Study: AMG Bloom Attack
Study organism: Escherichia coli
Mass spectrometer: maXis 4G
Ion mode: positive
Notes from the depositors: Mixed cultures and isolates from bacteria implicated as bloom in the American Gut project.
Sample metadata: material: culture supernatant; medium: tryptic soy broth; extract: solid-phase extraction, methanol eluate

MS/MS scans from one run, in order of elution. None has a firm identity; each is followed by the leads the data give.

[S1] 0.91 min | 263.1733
(86.096,100) <C5H12N+>
(244.167,63)
(157.134,60) <C8H17N2O+>
(245.091,22)
(147.114,20) <C6H15N2O2+>
(150.059,18)
(84.081,15) <C5H10N+>
(144.080,15) <C10H10N+>
(159.091,14) <C10H11N2+>
(110.070,12)
Call: Tentative composition C15H23N2O2+. This scan alone may not settle the call. Confidence 0.69.

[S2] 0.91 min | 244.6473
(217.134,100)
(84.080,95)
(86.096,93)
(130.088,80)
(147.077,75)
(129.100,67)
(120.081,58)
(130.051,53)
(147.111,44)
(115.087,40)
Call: No formula scored well. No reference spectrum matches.

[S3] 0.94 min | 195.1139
(195.114,100) <C10H15N2O2+ (precursor)>
(120.081,50) <C8H10N+ (C2H5NO2 lost)>
(98.060,15) <C5H8NO+ (C5H7NO lost)>
(172.067,8)
(130.088,8)
(147.114,8)
(84.077,8)
(103.054,7) <C8H7+ (C2H8N2O2 lost)>
(133.054,5)
(143.043,5)
Call: Tentative composition C10H15N2O2+. Confidence 0.60.

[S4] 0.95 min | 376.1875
(233.130,100) <C13H17N2O2+>
(261.123,60) <C14H17N2O3+>
(116.070,29) <C5H10NO2+>
(136.076,27) <C8H10NO+>
(279.135,19) <C14H19N2O4+ (C5H7NO lost)>
(376.188,14) <C19H26N3O5+ (precursor)>
(205.119,11) <C8H17N2O4+>
(171.114,11) <C8H15N2O2+>
(86.096,11) <C5H12N+>
(234.134,10)
Call: [M+H]+ of C19H25N3O5; probably Pro-Tyr-Pro, O=C(NC(Cc1ccc(O)cc1)C(=O)N1CCCC1C(=O)O)C1CCCN1 or a near isomer. Confidence 0.71.
Candidates for C19H25N3O5 [M+H]+, with the chance of each: Pro-Tyr-Pro, O=C(NC(Cc1ccc(O)cc1)C(=O)N1CCCC1C(=O)O)C1CCCN1: 71% | not listed: 29%

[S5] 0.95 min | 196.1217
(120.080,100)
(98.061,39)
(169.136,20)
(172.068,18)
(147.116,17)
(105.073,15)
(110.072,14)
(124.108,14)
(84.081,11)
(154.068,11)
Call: No formula scored well. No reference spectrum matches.

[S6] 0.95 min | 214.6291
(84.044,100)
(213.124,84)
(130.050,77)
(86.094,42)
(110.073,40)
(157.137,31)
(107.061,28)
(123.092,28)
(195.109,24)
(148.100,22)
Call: No formula scored well. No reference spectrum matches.

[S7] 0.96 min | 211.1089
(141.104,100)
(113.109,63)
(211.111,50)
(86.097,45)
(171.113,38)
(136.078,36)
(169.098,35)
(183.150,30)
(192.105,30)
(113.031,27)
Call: Tentative composition C10H15N2O3+. This scan alone may not settle the call.

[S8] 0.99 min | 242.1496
(197.128,100) <C10H17N2O2+ (CH3NO lost)>
(225.124,88) <C11H17N2O3+ (NH3 lost)>
(86.096,47) <C5H12N+>
(84.044,30) <C4H6NO+>
(198.129,12)
(129.065,10) <C5H9N2O2+>
(226.129,8)
(120.081,7) <C8H10N+>
(215.139,6) <C10H19N2O3+ (HCN lost)>
(129.100,4)
Call: Tentatively CC(C)CC1NC(=O)C(CCC(N)=O)NC1=O or a related isomer (C11H19N3O3, [M+H]+). Likely class: Carboxylic acids and derivatives. Confidence 0.61.
Candidates for C11H19N3O3 [M+H]+, with the chance of each: CC(C)CC1NC(=O)C(CCC(N)=O)NC1=O: 61% | 3-(5-butan-2-yl-3,6-dioxopiperazin-2-yl)propanamide, CCC(C)C1NC(=O)C(CCC(N)=O)NC1=O (in silico): 3% | not listed: 36%

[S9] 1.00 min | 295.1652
(86.096,100) <C5H12N+>
(136.062,82) <C4H10NO4+>
(182.082,20) <C9H12NO3+>
(120.081,15) <C8H10N+>
(247.154,14)
(293.159,11)
(219.161,11)
(295.161,10)
(165.056,9) <C9H9O3+>
(87.099,8)
Call: [M+H]+ of C15H22N2O4; probably H-Leu-Tyr-OH, CC(C)CC(N)C(=O)NC(Cc1ccc(O)cc1)C(=O)O or a near isomer. Likely class: Carboxylic acids and derivatives. Confidence 0.76.
Candidates for C15H22N2O4 [M+H]+, with the chance of each: H-Leu-Tyr-OH, CC(C)CC(N)C(=O)NC(Cc1ccc(O)cc1)C(=O)O: 25% | Ile-Tyr, CCC(C)C(N)C(=O)NC(Cc1ccc(O)cc1)C(=O)O: 13% | not listed: 62%

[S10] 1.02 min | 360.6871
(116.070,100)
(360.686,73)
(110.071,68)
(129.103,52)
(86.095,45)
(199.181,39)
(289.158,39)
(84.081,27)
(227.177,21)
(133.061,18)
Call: Small ions: 116.070 C5H10NO2+, 86.095 C5H12N+, 84.081 C5H10N+. Commonly read as 86.095 (leucine or isoleucine immonium), 84.081 (lysine or pipecolate immonium), though other structures fit. No formula scored well. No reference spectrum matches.

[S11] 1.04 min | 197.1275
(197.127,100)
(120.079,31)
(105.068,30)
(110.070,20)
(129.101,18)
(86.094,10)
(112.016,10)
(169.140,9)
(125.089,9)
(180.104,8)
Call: Tentative composition C10H17N2O2+. This scan alone may not settle the call.

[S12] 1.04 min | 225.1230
(225.123,100) <C11H17N2O3+ (precursor)>
(86.096,83) <C5H12N+>
(144.081,59) <C10H10N+ (CH7NO3 lost)>
(84.044,47) <C4H6NO+>
(197.131,38)
(181.132,28) <C10H17N2O+ (CO2 lost)>
(147.089,24)
(161.109,19) <C10H13N2+ (CH2O2 + H2O lost)>
(135.090,15) <C8H11N2+ (C3H6O3 lost)>
(129.066,14) <C5H9N2O2+ (C6H8O lost)>
Call: Tentative composition C11H17N2O3+. Confidence 0.73.

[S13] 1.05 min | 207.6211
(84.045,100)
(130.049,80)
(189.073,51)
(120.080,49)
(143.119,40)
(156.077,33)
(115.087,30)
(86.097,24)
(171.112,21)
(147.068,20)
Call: No formula scored well. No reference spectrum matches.

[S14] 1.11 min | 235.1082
(120.080,100) <C8H10N+>
(235.109,52) <C12H15N2O3+ (precursor)>
(207.114,44) <C11H15N2O2+ (CO lost)>
(86.097,22)
(162.095,10)
(91.053,9) <C7H7+>
(190.090,8)
(110.072,8)
(217.099,7) <C12H13N2O2+ (H2O lost)>
(84.079,6) <C5H10N+>
Call: [M+H]+ of C12H14N2O3; probably CYCLO(-PHE-SER), O=C1NC(Cc2ccccc2)C(=O)NC1CO or a near isomer. Likely class: Carboxylic acids and derivatives. Confidence 0.70.
Candidates for C12H14N2O3 [M+H]+, with the chance of each: CYCLO(-PHE-SER), O=C1NC(Cc2ccccc2)C(=O)NC1CO: 70% | not listed: 30%

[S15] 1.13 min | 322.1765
(120.081,100) <C8H10N+>
(223.108,39) <C11H15N2O3+ (C5H9NO lost)>
(219.150,39) <C13H19N2O+>
(247.144,12) <C14H19N2O2+ (C2H5NO2 lost)>
(121.083,6)
(84.083,3)
(224.114,3)
(220.154,3)
(103.055,3)
(86.094,2)
Call: [M+H]+ of C16H23N3O4; probably Val-Phe-Gly, CC(C)C(N)C(=O)NC(Cc1ccccc1)C(=O)NCC(=O)O or a near isomer. Likely class: Polypeptides. Confidence 0.78.
Candidates for C16H23N3O4 [M+H]+, with the chance of each: Val-Phe-Gly, CC(C)C(N)C(=O)NC(Cc1ccccc1)C(=O)NCC(=O)O: 78% | not listed: 22%

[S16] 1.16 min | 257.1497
(229.154,100) <C11H21N2O3+ (CO lost)>
(86.095,39) <C5H12N+>
(110.098,33)
(120.080,32) <C8H10N+>
(155.081,27) <C7H11N2O2+>
(251.147,18)
(197.130,16) <C10H17N2O2+ (C2H4O2 lost)>
(257.148,15) <C12H21N2O4+ (precursor)>
(183.141,15)
(84.044,14) <C4H6NO+>
Call: Tentative composition C12H21N2O4+. Confidence 0.58.
Candidates for C12H20N2O4 [M+H]+, with the chance of each: CN1C(=O)CN(CC2CCCO2)CC1CC(=O)O: 10% | not listed: 90%

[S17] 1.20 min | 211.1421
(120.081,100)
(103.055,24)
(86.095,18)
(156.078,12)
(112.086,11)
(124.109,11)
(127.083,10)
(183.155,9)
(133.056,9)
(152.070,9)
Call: Small ions: 120.081 C8H10N+, 86.095 C5H12N+. Commonly read as 120.081 (phenylalanine immonium), 86.095 (leucine or isoleucine immonium), though other structures fit. No formula scored well. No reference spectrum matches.

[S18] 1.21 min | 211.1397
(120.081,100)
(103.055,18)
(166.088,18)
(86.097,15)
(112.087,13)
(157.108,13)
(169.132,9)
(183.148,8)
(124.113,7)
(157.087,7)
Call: Precursor loses 3 H2O to 157.108. No formula scored well. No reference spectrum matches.

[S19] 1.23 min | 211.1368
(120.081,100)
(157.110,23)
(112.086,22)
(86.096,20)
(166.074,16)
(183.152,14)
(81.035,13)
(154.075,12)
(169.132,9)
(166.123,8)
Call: No formula scored well. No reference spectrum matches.

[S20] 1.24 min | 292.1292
(188.071,100) <C11H10NO2+>
(205.097,84) <C11H13N2O2+ (C3H5NO2 lost)>
(136.075,77) <C8H10NO+>
(292.130,33) <C14H18N3O4+ (precursor)>
(146.060,23) <C9H8NO+>
(159.093,12) <C10H11N2+>
(246.122,12) <C13H16N3O2+ (CH2O2 lost)>
(130.066,12) <C9H8N+>
(132.081,11) <C9H10N+>
(118.065,11) <C8H8N+>
Call: [M+H]+ of C14H17N3O4; probably NC(CO)C(=O)NC(Cc1c[nH]c2ccccc12)C(=O)O or a near isomer. Likely class: Carboxylic acids and derivatives. Confidence 0.73.
Candidates for C14H17N3O4 [M+H]+, with the chance of each: NC(CO)C(=O)NC(Cc1c[nH]c2ccccc12)C(=O)O: 73% | NC(COC(=O)C(N)Cc1c[nH]c2ccccc12)C(=O)O: 4% | not listed: 23%

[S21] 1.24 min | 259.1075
(120.081,100) <C8H10N+>
(231.114,39) <C13H15N2O2+ (CO lost)>
(84.044,23) <C4H6NO+>
(86.097,22)
(91.052,21)
(197.127,21)
(130.064,20) <C9H8N+>
(245.096,20)
(110.071,20)
(259.110,19) <C14H15N2O3+ (precursor)>
Call: Tentative composition C14H15N2O3+. Confidence 0.64.

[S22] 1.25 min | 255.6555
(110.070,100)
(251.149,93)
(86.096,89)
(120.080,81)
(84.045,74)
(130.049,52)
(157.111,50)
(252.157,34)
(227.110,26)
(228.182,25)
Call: No formula scored well. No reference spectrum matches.

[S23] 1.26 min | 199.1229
(105.069,100) <C8H9+ (C5H6N2 lost)>
(199.122,70) <C13H15N2+ (precursor)>
(153.064,17)
(153.048,11)
(106.073,8)
(91.054,7) <C7H7+>
(144.035,5)
(176.054,4)
(139.046,3)
(86.096,3)
Call: Ion C13H15N2+, likely [M+H]+ of C13H14N2; structure open. This scan alone may not settle the call. Confidence 0.78.
Candidates, with the chance of each: 1-[(3-methylphenyl)methyl]pyridin-4-imine, Cc1cccc(Cn2ccc(=N)cc2)c1 as [M+H]+: 13% | 1-[(3-methylphenyl)methyl]pyridin-1-ium-2-amine, Cc1cccc(C[n+]2ccccc2N)c1 as [M]+: 8% | N-(2-ethylphenyl)-1-(1H-pyrrol-2-yl)methanimine, CCc1ccccc1N=Cc1ccc[nH]1 as [M+H]+: 7% | not listed: 72%

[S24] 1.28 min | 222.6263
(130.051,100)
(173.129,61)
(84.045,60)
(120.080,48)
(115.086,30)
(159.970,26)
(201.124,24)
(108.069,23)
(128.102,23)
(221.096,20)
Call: No formula scored well. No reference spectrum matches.

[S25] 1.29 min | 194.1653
(177.138,100) <C11H17N2+ (NH3 lost)>
(194.165,82) <C11H20N3+ (precursor)>
(122.083,34)
(135.092,26) <C8H11N2+ (C3H9N lost)>
(121.076,13) <C7H9N2+ (C4H11N lost)>
(139.086,11)
(178.138,9)
(136.107,7)
(123.090,6)
(177.100,6)
Call: Ion C11H20N3+, likely [M+H]+ of C11H19N3; structure open. This scan alone may not settle the call. Confidence 0.87.

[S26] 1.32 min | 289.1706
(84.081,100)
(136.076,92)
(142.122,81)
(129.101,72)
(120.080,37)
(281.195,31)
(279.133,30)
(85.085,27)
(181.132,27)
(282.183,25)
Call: Small ions: 84.081 C5H10N+. Commonly read as 84.081 (lysine or pipecolate immonium), though other structures fit. No formula scored well. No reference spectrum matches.

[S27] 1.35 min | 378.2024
(136.075,100) <C8H10NO+>
(235.143,77) <C13H19N2O2+>
(116.070,73) <C5H10NO2+>
(263.139,28) <C14H19N2O3+>
(119.048,10)
(137.079,9)
(236.149,6)
(91.052,5)
(261.123,4) <C14H17N2O3+>
(279.134,4) <C14H19N2O4+ (C5H9NO lost)>
Call: Tentatively Tyr-Val-Pro, CC(C)C(NC(=O)C(N)Cc1ccc(O)cc1)C(=O)N1CCCC1C(=O)O or a related isomer (C19H27N3O5, [M+H]+). Likely class: Carboxylic acids and derivatives. Confidence 0.52.
Candidates for C19H27N3O5 [M+H]+, with the chance of each: Val-Tyr-Pro, CC(C)C(N)C(=O)NC(Cc1ccc(O)cc1)C(=O)N1CCCC1C(=O)O: 27% | Tyr-Val-Pro, CC(C)C(NC(=O)C(N)Cc1ccc(O)cc1)C(=O)N1CCCC1C(=O)O: 20% | not listed: 53%

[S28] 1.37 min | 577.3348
(577.334,100) <C28H45N6O7+ (precursor)>
(299.208,41) <C14H27N4O3+>
(279.134,33)
(575.285,21)
(84.080,19) <C5H10N+>
(129.102,18) <C6H13N2O+>
(245.129,8) <C14H17N2O2+>
(331.163,7)
(428.212,7) <C18H30N5O7+>
(217.132,6) <C13H17N2O+>
Call: Ion C28H45N6O7+, likely [M+H]+ of C28H44N6O7; structure open. Confidence 0.80.

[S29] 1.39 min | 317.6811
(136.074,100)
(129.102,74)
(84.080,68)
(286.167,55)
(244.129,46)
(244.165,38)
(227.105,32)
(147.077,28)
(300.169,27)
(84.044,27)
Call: Small ions: 84.080 C5H10N+. Commonly read as 84.080 (lysine or pipecolate immonium), though other structures fit. No formula scored well. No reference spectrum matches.

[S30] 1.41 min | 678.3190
(678.319,100) <C29H44N9O10+ (precursor)>
(235.083,64)
(304.103,40)
(322.114,32)
(244.129,27)
(435.199,25)
(190.061,23) <C9H8N3O2+>
(217.072,12)
(294.120,11)
(147.076,9) <C5H11N2O3+>
Call: Tentative composition C29H44N9O10+. Confidence 0.84.

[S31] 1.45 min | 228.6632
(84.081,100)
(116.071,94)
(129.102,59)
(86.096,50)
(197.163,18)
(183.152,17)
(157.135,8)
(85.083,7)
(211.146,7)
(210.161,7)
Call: No formula scored well. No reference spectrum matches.

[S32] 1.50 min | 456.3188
(261.124,100)
(197.129,54) <C10H17N2O2+>
(456.319,31) <C22H42N5O5+ (precursor)>
(341.256,24) <C17H33N4O3+>
(129.102,24) <C6H13N2O+>
(360.688,22)
(84.080,21) <C5H10N+>
(136.075,21) <C8H10NO+>
(229.156,13) <C11H21N2O3+>
(262.127,11)
Call: Ion C22H42N5O5+, likely [M+H]+ of C22H41N5O5; structure open. Confidence 0.80.

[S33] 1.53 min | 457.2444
(261.124,100) <C14H17N2O3+>
(197.129,52) <C10H17N2O2+>
(360.688,30)
(136.076,17) <C8H10NO+>
(262.128,16)
(361.188,10)
(198.131,7)
(129.101,6) <C6H13N2O+>
(154.074,6)
(107.050,5) <C7H7O+>
Call: Tentatively Mabetailiamide, CC(C)C1NC(=O)C2CCCN2C(=O)C(Cc2ccc(O)cc2)NC(=O)C2CCCN2C1=O or a related isomer (C24H32N4O5, [M+H]+). Likely class: Carboxylic acids and derivatives. Confidence 0.55.
Candidates for C24H32N4O5 [M+H]+, with the chance of each: Mabetailiamide, CC(C)C1NC(=O)C2CCCN2C(=O)C(Cc2ccc(O)cc2)NC(=O)C2CCCN2C1=O: 55% | not listed: 45%

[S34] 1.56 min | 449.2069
(317.681,100)
(318.170,69) <C15H28NO4S+>
(261.122,68)
(104.052,67) <C4H10NS+>
(136.075,60) <C8H10NO+>
(244.129,52) <C10H18N3O4+>
(247.112,52)
(203.103,41) <C8H15N2O4+>
(116.071,40) <C5H10NO2+>
(185.092,39) <C8H13N2O3+>
Call: Tentative composition C18H33N4O7S+. This scan alone may not settle the call. Confidence 0.73.
Candidates for C18H32N4O7S [M+H]+, with the chance of each: CSCCC(NC(=O)C(NC(=O)C(N)C(C)O)C(C)O)C(=O)N1CCCC1C(=O)O: 24% | not listed: 76%
